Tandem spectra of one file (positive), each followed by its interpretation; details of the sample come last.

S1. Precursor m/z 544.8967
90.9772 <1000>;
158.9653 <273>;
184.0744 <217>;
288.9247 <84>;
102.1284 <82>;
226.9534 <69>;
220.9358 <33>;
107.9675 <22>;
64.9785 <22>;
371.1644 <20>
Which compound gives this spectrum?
Likely inorganic or metal-containing ion. Estimated probability 0.65.

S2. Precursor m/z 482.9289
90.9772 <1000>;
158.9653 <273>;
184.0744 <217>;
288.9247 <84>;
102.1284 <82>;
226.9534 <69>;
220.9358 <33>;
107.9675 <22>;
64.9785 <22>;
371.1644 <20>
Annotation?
Likely inorganic or metal-containing ion. Estimated probability 0.80.

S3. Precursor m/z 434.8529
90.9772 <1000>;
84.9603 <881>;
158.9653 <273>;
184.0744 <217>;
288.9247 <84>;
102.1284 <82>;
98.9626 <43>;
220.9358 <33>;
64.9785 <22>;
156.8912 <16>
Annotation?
Likely inorganic or metal-containing ion. Estimated probability 0.65.

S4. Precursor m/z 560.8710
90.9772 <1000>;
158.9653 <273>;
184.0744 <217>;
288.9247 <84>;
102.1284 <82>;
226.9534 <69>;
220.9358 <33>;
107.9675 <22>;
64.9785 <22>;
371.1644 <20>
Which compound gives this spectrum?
Likely inorganic or metal-containing ion. Estimated probability 0.80.

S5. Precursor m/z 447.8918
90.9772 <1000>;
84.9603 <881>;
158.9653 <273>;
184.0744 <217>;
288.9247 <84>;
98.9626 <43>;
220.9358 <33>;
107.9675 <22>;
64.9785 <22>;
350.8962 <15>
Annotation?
Likely inorganic or metal-containing ion. Estimated probability 0.65.

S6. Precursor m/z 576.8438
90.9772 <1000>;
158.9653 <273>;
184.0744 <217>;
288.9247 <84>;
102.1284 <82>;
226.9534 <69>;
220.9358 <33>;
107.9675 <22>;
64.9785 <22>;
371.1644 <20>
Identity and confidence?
Likely inorganic or metal-containing ion. Estimated probability 0.80.

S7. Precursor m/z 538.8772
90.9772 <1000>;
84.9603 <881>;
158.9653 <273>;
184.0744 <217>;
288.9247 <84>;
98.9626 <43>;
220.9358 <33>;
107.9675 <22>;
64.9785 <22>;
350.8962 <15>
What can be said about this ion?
Likely inorganic or metal-containing ion. Estimated probability 0.65.

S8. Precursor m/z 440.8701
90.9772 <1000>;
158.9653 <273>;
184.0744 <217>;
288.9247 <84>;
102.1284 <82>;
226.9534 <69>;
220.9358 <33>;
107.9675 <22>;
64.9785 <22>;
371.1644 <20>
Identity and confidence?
Likely inorganic or metal-containing ion. Estimated probability 0.80.

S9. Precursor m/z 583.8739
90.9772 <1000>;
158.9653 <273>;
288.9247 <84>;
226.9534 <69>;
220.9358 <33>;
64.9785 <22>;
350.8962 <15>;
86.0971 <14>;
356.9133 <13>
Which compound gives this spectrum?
Likely inorganic or metal-containing ion. Estimated probability 0.80.

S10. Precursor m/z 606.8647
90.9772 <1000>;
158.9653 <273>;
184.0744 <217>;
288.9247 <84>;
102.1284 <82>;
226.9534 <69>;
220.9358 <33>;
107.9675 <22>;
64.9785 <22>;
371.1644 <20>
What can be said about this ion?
Likely inorganic or metal-containing ion. Estimated probability 0.65.

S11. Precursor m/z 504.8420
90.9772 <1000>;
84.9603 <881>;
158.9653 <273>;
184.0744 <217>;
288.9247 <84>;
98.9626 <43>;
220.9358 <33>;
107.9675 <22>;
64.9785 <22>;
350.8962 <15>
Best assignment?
Likely inorganic or metal-containing ion. Estimated probability 0.65.

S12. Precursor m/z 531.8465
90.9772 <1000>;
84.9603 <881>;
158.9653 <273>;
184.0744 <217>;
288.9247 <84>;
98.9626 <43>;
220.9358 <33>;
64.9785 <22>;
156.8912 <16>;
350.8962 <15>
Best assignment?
Likely inorganic or metal-containing ion. Estimated probability 0.65.

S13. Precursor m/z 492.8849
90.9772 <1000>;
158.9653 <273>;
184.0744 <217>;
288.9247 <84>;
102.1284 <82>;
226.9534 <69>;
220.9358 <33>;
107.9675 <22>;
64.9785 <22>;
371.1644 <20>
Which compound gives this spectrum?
Likely inorganic or metal-containing ion. Estimated probability 0.65.

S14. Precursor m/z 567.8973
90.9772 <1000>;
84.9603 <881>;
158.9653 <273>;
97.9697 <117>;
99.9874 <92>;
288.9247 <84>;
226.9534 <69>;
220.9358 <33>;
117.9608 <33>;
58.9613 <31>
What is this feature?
Likely inorganic or metal-containing ion. Estimated probability 0.65.

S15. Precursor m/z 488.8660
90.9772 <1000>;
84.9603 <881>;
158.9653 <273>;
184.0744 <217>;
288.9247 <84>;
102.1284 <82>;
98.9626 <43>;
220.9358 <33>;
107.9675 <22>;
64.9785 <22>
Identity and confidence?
Likely inorganic or metal-containing ion. Estimated probability 0.65.

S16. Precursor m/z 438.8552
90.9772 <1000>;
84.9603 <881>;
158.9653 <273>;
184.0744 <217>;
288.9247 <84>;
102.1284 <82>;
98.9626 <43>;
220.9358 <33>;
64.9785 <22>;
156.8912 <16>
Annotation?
Likely inorganic or metal-containing ion. Estimated probability 0.65.

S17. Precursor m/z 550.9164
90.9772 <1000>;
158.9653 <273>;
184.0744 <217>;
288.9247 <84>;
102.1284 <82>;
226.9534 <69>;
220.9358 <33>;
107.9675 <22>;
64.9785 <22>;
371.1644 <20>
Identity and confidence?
Likely inorganic or metal-containing ion. Estimated probability 0.65.

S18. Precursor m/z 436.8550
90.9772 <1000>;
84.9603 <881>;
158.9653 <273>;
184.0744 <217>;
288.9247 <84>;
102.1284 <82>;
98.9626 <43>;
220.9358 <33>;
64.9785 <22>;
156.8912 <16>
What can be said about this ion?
Likely inorganic or metal-containing ion. Estimated probability 0.65.

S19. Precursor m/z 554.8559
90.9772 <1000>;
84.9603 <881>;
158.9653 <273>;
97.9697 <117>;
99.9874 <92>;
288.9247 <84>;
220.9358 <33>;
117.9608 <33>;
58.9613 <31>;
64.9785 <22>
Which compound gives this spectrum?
Likely inorganic or metal-containing ion. Estimated probability 0.65.

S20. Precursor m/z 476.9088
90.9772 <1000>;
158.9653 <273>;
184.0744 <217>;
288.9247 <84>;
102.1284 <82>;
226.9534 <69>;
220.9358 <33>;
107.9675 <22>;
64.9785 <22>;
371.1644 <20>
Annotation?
Likely inorganic or metal-containing ion. Estimated probability 0.65.

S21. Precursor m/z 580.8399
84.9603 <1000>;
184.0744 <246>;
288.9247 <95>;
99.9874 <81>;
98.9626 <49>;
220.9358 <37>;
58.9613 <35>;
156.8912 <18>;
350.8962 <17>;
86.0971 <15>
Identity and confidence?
Likely inorganic or metal-containing ion. Estimated probability 0.65.

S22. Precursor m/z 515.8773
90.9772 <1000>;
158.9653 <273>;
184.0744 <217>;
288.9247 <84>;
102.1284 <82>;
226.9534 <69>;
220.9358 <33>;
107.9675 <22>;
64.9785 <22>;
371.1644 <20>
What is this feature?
Likely inorganic or metal-containing ion. Estimated probability 0.65.

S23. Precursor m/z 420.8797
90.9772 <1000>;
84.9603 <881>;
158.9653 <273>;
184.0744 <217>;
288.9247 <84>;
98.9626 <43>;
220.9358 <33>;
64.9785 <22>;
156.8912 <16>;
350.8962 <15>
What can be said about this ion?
Likely inorganic or metal-containing ion. Estimated probability 0.65.

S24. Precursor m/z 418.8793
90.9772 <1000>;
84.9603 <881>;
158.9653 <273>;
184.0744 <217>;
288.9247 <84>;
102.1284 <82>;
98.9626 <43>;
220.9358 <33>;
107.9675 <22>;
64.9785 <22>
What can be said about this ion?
Likely inorganic or metal-containing ion. Estimated probability 0.65.

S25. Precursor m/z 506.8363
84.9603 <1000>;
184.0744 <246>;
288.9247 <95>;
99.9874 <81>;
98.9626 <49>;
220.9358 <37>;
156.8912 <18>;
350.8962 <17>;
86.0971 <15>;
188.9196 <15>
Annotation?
Likely inorganic or metal-containing ion. Estimated probability 0.65.

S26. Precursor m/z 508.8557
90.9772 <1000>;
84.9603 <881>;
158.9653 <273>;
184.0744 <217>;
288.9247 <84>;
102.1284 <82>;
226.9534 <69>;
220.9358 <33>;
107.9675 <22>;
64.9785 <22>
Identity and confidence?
Likely inorganic or metal-containing ion. Estimated probability 0.65.

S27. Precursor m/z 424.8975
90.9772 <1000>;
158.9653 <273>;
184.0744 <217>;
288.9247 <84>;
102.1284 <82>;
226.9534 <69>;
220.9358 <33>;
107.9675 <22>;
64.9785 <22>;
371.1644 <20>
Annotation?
Likely inorganic or metal-containing ion. Estimated probability 0.65.

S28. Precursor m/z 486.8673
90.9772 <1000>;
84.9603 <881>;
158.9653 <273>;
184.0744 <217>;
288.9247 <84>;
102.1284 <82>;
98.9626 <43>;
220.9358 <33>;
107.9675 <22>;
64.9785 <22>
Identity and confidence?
Likely inorganic or metal-containing ion. Estimated probability 0.65.

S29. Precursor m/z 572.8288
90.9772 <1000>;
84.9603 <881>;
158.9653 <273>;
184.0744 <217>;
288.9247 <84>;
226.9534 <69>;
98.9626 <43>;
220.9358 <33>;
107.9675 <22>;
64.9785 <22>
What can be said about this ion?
Likely inorganic or metal-containing ion. Estimated probability 0.65.

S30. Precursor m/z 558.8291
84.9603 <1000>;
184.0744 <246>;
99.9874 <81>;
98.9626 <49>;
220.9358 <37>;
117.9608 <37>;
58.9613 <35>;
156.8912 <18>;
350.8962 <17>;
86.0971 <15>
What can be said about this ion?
Likely inorganic or metal-containing ion. Estimated probability 0.65.
